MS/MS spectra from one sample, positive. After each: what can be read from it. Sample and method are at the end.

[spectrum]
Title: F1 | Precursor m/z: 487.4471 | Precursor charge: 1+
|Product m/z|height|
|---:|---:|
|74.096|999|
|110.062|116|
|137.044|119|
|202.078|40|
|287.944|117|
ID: Low-mass fragments fit 74.096 C4H12N+. Candidate ion formulas, none certain: C28H59N2O4+ 0.28. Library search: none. Retention time: 323 s.

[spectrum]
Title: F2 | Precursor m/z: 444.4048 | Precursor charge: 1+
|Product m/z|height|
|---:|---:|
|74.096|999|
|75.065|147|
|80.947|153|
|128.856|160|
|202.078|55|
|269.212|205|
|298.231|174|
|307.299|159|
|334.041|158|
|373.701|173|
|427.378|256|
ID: Neutral losses: NH3 to 427.378. Best ion formula, uncertain: C26H54NO4+. Retention time: 326 s.

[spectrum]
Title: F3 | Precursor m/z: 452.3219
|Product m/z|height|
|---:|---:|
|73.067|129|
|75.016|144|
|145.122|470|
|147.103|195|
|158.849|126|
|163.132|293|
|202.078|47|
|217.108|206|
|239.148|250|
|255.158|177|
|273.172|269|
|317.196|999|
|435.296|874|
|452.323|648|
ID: Neutral losses: NH3 to 435.296. Best ion formula, uncertain: C22H46NO8+. Retention time: 327 s.

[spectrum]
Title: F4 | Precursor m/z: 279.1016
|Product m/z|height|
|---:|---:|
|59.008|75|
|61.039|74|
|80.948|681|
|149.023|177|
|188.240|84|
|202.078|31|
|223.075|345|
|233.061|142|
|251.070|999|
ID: Neutral losses: C2H4 to 251.070. Best ion formula, uncertain: C18H15O3+. Retention time: 341 s.

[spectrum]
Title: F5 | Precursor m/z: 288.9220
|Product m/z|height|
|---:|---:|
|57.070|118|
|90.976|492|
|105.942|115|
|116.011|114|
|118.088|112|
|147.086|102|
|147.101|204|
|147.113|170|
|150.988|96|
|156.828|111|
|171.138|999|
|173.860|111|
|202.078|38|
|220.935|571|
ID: Low-mass fragments fit 57.070 C4H9+. No confident formula. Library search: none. Retention time: 350 s.

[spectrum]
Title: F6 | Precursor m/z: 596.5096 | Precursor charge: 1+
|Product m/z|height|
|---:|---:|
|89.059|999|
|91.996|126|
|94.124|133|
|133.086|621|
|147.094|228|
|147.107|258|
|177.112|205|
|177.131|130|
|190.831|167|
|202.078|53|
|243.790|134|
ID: Best ion formula, uncertain: C32H70NO8+. The call may need more than this one scan. Retention time: 358 s.
Chance of each structure for C32H66O8 [M+NH4]+: CCCCCCCCCCCCCCCCCCOCCOCCOCCOCCOCCOCCOCCO: 0.33 | something else: 0.67

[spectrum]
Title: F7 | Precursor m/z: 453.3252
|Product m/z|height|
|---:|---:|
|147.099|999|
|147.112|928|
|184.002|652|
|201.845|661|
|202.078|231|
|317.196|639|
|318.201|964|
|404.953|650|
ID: Best ion formula, uncertain: C22H46NO8+. The selected precursor is its M+1 isotope peak. Retention time: 365 s.

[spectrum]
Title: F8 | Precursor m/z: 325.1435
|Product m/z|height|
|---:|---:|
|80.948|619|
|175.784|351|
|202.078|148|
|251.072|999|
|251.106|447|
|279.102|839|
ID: Neutral losses: C2H6O to 279.102. Likely formula C20H20O4 ([M+H]+, ion C20H21O4+). Retention time: 369 s.

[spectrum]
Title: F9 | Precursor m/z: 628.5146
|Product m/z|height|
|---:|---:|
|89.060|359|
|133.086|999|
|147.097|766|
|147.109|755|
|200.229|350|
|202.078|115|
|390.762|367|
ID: Low-mass fragments fit 133.086 C6H13O3+, 89.060 C4H9O2+. No confident formula. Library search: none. Retention time: 371 s.

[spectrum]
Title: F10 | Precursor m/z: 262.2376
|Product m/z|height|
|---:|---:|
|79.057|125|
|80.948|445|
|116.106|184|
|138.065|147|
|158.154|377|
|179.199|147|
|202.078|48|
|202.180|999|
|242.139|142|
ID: Fragment formulas: 202.180 C11H24NO2+, 158.154 C9H20NO+. Likely formula C14H31NO3 ([M+H]+, ion C14H32NO3+). Retention time: 372 s.
Chance of each structure for C14H31NO3 [M+H]+: 2-ethoxy-N,N-bis(2-propan-2-yloxyethyl)ethanamine, CCOCCN(CCOC(C)C)CCOC(C)C: 0.09 | CCCOCCN(CCOCC)CCOCCC (in silico): 0.08 | something else: 0.83

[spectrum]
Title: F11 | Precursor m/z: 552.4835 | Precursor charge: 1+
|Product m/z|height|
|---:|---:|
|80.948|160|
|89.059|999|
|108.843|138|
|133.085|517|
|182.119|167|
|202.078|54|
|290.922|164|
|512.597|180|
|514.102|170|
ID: Best ion formula, uncertain: C30H66NO7+. Retention time: 376 s.
Chance of each structure for C30H62O7 [M+NH4]+: CCCCCCCCCCCCCCCCCCOCCOCCOCCOCCOCCOCCO: 0.26 | something else: 0.74

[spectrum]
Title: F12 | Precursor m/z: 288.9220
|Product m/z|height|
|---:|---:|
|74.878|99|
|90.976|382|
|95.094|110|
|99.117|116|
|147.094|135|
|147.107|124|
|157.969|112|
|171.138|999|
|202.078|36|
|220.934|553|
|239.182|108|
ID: No confident formula. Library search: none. Retention time: 377 s.

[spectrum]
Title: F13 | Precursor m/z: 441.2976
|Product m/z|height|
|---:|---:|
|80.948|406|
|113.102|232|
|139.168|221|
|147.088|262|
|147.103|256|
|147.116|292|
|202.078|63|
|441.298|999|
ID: The ion is C26H42NaO4+. This ion alone may not settle the call. Retention time: 379 s.

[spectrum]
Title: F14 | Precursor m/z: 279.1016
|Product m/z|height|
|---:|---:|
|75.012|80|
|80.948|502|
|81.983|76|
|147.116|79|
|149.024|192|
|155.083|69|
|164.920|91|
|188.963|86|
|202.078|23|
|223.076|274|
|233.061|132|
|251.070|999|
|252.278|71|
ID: Neutral losses: C2H4 to 251.070. Best ion formula, uncertain: C18H15O3+. The call may need more than this one scan. Retention time: 389 s.
Chance of each structure for C18H14O3 [M+H]+: 2-ethoxy-3-phenylnaphthalene-1,4-dione, CCOC1=C(c2ccccc2)C(=O)c2ccccc2C1=O: 0.18 | something else: 0.82

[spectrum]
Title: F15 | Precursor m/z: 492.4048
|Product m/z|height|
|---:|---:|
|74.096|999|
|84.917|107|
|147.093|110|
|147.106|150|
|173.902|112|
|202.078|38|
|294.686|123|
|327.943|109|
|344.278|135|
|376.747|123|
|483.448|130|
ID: Low-mass fragments fit 74.096 C4H12N+. Candidate ion formulas, none certain: C30H54NO4+ 0.40. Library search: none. Retention time: 401 s.

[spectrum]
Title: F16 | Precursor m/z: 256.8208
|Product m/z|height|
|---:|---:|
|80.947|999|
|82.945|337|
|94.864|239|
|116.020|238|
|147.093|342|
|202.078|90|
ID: Likely inorganic or metal-containing ion. Retention time: 402 s.

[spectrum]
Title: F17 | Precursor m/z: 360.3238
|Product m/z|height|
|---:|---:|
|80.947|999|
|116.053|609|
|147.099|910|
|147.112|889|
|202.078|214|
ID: The ion is C22H43NNaO+. This ion alone may not settle the call. Much of the strong signal is not assigned to this ion. Retention time: 407 s.

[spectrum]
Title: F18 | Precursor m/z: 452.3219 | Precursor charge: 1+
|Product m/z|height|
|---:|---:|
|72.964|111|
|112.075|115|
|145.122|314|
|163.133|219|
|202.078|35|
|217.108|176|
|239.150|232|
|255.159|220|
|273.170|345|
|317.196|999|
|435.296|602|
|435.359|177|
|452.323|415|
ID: Fragment formulas: 163.133 C8H19O3+, 145.122 C8H17O2+. Best ion formula, uncertain: C22H46NO8+. Retention time: 416 s.

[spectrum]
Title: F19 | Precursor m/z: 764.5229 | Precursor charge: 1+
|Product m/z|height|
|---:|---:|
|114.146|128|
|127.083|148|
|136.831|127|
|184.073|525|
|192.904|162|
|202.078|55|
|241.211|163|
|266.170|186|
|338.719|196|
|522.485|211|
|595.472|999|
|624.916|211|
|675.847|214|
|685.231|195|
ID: Best ion formula, uncertain: C43H75NO8P+. Retention time: 429 s.

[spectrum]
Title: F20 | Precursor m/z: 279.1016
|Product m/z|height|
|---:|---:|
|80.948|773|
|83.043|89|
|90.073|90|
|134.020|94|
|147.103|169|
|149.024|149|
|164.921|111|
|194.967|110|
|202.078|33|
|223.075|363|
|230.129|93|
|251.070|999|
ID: Neutral losses: C2H4 to 251.070. Best ion formula, uncertain: C18H15O3+. The call may need more than this one scan. Retention time: 435 s.
Chance of each structure for C18H14O3 [M+H]+: 2-ethoxy-3-phenylnaphthalene-1,4-dione, CCOC1=C(c2ccccc2)C(=O)c2ccccc2C1=O: 0.18 | something else: 0.82

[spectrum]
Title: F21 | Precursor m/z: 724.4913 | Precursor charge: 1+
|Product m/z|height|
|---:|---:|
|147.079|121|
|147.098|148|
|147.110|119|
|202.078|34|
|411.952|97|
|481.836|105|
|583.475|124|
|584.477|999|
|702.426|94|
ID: Best ion formula, uncertain: C40H71NO8P+. Retention time: 453 s.

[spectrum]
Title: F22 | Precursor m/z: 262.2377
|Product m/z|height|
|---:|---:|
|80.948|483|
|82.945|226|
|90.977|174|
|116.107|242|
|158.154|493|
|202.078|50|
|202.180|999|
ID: Likely formula C14H31NO3 ([M+H]+, ion C14H32NO3+). Retention time: 457 s.
Chance of each structure for C14H31NO3 [M+H]+: 2-ethoxy-N,N-bis(2-propan-2-yloxyethyl)ethanamine, CCOCCN(CCOC(C)C)CCOC(C)C: 0.09 | CCCOCCN(CCOCC)CCOCCC (in silico): 0.08 | something else: 0.83

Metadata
Instrument: Orbitrap ID-X
Study design: Lipidomics of the yeast Komagataella phaffii by reverse-phase LC-MS/MS and MSn on an Orbitrap ID-X. The data set serves lipid annotation using MS3 fragmentation; no experimental groups are compared.
Preparation in this study: Reverse phase Acquity HSS T3 column (2.1x150 mm, 1.8 um), ACN/water and IPA/ACN with ammonium formate and formic acid, 23 min gradient; Orbitrap ID-X, positive mode, MSn with ion trap MS3.
Run type: pooled QC
Method: reverse phase, positive mode, MS/MS without DDA, Orbitrap ID-X
Title: Komagataella phaffii lipids RP IDX
MassIVE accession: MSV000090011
